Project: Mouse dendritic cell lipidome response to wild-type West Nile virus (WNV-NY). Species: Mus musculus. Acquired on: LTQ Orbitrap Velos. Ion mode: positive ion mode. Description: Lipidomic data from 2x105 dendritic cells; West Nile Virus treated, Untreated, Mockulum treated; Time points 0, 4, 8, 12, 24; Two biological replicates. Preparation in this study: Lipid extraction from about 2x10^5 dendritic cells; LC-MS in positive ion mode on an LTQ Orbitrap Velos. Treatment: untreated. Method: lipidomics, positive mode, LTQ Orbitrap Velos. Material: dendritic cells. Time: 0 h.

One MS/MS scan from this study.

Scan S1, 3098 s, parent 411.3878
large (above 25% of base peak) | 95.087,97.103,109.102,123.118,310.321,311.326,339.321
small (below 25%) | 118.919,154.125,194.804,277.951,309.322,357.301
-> Ion formula probably C26H51O3+. This scan alone may not settle the call.
